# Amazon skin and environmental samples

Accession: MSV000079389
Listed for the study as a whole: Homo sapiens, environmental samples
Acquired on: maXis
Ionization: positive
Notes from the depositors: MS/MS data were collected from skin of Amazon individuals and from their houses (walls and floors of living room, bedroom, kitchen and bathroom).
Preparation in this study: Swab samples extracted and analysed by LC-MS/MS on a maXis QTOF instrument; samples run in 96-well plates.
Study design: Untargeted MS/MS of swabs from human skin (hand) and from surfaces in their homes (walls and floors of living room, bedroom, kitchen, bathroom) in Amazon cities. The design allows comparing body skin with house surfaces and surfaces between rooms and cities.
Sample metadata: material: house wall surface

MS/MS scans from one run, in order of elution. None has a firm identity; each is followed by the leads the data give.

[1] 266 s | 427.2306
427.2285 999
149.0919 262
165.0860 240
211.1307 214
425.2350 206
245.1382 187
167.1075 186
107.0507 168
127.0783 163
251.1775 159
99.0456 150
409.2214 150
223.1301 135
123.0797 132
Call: The ion is C20H36NaO8+. This ion alone may not settle the call.

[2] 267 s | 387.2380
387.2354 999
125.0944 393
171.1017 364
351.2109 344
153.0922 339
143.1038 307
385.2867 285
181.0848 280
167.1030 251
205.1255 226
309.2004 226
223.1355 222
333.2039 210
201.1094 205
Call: Tentative composition C20H35O7+. This scan alone may not settle the call. Much of the strong signal is not assigned to this ion.

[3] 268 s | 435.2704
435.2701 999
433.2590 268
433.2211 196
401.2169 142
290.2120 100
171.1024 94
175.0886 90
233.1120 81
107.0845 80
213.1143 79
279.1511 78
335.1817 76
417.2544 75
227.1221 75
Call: Small ions: 171.1024 C9H15O3+.

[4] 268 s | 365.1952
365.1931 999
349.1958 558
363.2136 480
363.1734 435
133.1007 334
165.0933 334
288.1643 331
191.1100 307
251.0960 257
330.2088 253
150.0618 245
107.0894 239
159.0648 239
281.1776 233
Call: Tentative composition C18H30NaO6+. This ion alone may not settle the call. Much of the strong signal is not assigned to this ion.

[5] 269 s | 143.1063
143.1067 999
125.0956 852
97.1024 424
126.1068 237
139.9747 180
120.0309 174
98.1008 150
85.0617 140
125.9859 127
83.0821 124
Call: The ion is C8H15O2+. This scan alone may not settle the call.

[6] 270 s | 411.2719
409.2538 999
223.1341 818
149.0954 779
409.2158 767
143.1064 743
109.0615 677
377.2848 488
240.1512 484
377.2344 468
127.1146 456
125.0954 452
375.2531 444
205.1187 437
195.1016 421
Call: Tentative composition C23H39O6+. This scan alone may not settle the call. Much of the strong signal is not assigned to this ion.

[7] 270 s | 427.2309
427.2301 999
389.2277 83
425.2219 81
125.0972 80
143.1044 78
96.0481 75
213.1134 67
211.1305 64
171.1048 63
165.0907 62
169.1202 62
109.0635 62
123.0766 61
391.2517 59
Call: Tentative composition C20H36NaO8+.

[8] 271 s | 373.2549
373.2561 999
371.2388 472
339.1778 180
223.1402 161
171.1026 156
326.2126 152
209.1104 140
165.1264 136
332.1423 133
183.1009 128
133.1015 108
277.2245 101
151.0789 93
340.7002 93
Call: Small ions: 133.1015 C10H13+.
